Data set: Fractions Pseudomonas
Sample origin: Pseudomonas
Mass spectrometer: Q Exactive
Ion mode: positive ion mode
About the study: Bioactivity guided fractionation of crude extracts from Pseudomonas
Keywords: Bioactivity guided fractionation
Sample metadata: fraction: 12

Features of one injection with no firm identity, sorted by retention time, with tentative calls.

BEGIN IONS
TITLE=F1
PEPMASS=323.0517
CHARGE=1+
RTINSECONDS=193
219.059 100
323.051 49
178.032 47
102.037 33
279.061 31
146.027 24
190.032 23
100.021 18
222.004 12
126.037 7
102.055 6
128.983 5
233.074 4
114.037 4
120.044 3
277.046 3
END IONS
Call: Likely CN1C(C(=O)O)CSC1c1csc(-c2ccccc2O)n1 (C14H14N2O3S2, [M+H]+). Class: Carboxylic acids and derivatives. (p = 0.72).
Possible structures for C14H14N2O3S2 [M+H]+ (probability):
- CN1C(C(=O)O)CSC1c1csc(-c2ccccc2O)n1, p=72%
- other, p=28%
Fragment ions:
- 323.051 C14H15N2O3S2+ precursor
- 279.061 C13H15N2OS2+ (loss of CO2)
- 222.004 C10H8NOS2+ (loss of C4H7NO2)
- 219.059 C11H11N2OS+ (loss of C3H4O2S)
- 190.032 C10H8NOS+ (loss of C4H7NO2S)
- 178.032 C9H8NOS+ (loss of C5H7NO2S)
- 146.027 C5H8NO2S+ (loss of C9H7NOS)
- 128.983 C5H5S2+ (loss of C9H10N2O3)
- 126.037 C6H8NS+ (loss of C8H7NO3S)
- 102.055 C4H8NO2+
- 102.037 C4H8NS+
- 100.021 C4H6NS+

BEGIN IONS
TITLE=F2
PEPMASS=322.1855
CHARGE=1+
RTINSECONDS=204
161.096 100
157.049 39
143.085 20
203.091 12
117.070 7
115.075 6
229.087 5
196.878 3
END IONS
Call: C14H28NO7+; most likely C14H24O7 as [M+NH4]+. No structure assigned. A better scan would help confirm this. (p = 0.81).
Fragment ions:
- 203.091 C9H15O5+ (loss of C5H13NO2)
- 161.096 C11H13O+ (loss of C3H15NO6)
- 157.049 C7H9O4+ (loss of C7H19NO3)
- 143.085 C11H11+ (loss of C3H17NO7)
- 117.070 C9H9+
- 115.075 C6H11O2+

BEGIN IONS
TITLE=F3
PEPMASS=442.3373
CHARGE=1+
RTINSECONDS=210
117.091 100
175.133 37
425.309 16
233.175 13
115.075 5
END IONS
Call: Likely PPG (7), CC(O)COC(C)COC(C)COC(C)COC(C)COC(C)COC(C)CO (C21H44O8, [M+NH4]+). Class: Organooxygen compounds. (p = 0.76).
Possible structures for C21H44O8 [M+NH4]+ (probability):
- PPG (7), CC(O)COC(C)COC(C)COC(C)COC(C)COC(C)COC(C)CO, p=76%
- CC(O)COCC(C)OCC(C)OCC(C)OCC(C)OCC(C)OCC(C)O, p=4%
- other, p=20%
Fragment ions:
- 425.309 C21H45O8+ (loss of NH3)
- 233.175 C12H25O4+
- 175.133 C9H19O3+
- 117.091 C6H13O2+
- 115.075 C6H11O2+

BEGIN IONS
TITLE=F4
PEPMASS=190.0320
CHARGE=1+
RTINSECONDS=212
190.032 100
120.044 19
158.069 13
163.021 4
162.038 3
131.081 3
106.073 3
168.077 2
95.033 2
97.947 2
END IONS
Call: Ion formula probably C10H8NOS+. (p = 0.51).
Possible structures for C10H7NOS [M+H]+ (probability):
- 5-ethynyl-3-phenyl-1,4,2-oxathiazole, C#CC1ON=C(c2ccccc2)S1, p=11%
- other, p=89%
Fragment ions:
- 190.032 C10H8NOS+ precursor
- 163.021 C9H7OS+ (loss of HCN)
- 162.038 C9H8NS+ (loss of CO)
- 120.044 C7H6NO+ (loss of C3H2S)

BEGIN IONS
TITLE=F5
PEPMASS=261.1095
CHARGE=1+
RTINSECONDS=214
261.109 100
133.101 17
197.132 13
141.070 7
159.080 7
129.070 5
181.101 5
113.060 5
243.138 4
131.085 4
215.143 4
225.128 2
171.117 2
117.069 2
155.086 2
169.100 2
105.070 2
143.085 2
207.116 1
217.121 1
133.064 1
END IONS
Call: Ion formula probably C13H18NaO4+. Another ion of the same compound would help confirm this. (p = 0.62).
Fragment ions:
- 261.109 C13H18NaO4+ precursor
- 217.121 C12H18NaO2+ (loss of CO2)
- 159.080 C11H11O+ (loss of C2H7NaO3)
- 155.086 C12H11+ (loss of CH7NaO4)
- 143.085 C11H11+ (loss of C2H7NaO4)
- 141.070 C11H9+ (loss of C2H9NaO4)
- 133.101 C10H13+ (loss of C3H5NaO4)
- 133.064 C9H9O+ (loss of C4H9NaO3)
- 131.085 C10H11+ (loss of C3H7NaO4)
- 129.070 C10H9+ (loss of C3H9NaO4)
- 117.069 C9H9+ (loss of C4H9NaO4)
- 113.060 C6H9O2+ (loss of C7H9NaO2)
- 105.070 C8H9+ (loss of C5H9NaO4)

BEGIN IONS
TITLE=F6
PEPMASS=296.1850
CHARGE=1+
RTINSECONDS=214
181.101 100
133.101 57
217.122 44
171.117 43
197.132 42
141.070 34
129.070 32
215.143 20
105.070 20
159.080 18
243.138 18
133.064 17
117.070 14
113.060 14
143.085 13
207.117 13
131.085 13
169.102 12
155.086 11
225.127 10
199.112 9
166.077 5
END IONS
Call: C16H26NO4+; most likely C16H22O4 as [M+NH4]+. No structure assigned. (p = 0.81).
Fragment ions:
- 243.138 C16H19O2+ (loss of 2 H2O + NH3)
- 225.127 C16H17O+ (loss of H9NO3)
- 217.122 C14H17O2+ (loss of C2H9NO2)
- 215.143 C15H19O+ (loss of CH7NO3)
- 207.117 C16H15+ (loss of H11NO4)
- 199.112 C14H15O+ (loss of C2H11NO3)
- 197.132 C15H17+ (loss of CH9NO4)
- 181.101 C14H13+ (loss of C2H13NO4)
- 171.117 C13H15+ (loss of C3H11NO4)
- 169.102 C13H13+ (loss of C3H13NO4)
- 159.080 C11H11O+ (loss of C5H15NO3)
- 155.086 C12H11+ (loss of C4H15NO4)
- 143.085 C11H11+ (loss of C5H15NO4)
- 141.070 C11H9+ (loss of C5H17NO4)
- 133.101 C10H13+ (loss of C6H13NO4)
- 133.064 C9H9O+ (loss of C7H17NO3)
- 131.085 C10H11+ (loss of C6H15NO4)
- 129.070 C10H9+ (loss of C6H17NO4)
- 117.070 C9H9+ (loss of C7H17NO4)
- 113.060 C6H9O2+ (loss of C10H17NO2)
- 105.070 C8H9+ (loss of C8H17NO4)

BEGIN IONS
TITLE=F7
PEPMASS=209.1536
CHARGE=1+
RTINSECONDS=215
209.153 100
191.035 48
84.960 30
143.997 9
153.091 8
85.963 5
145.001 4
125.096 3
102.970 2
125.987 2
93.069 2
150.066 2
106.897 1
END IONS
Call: Ion formula probably C13H21O2+. Another ion of the same compound would help confirm this.

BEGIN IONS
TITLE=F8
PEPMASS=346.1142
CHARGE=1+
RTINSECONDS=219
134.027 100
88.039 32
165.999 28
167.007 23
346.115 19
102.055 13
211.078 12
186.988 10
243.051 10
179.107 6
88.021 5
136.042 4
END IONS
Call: Ion formula probably C15H24NO4S2+. (p = 0.73).
Fragment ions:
- 346.115 C15H24NO4S2+ precursor
- 243.051 C11H15O2S2+ (loss of C4H9NO2)
- 211.078 C11H15O2S+ (loss of C4H9NO2S)
- 186.988 C7H7O2S2+ (loss of C8H17NO2)
- 179.107 C11H15O2+ (loss of C4H9NO2S2)
- 165.999 C4H8NO2S2+ (loss of C11H16O2)
- 136.042 C4H10NO2S+
- 134.027 C4H8NO2S+
- 102.055 C4H8NO2+
- 88.039 C3H6NO2+
- 88.021 C3H6NS+
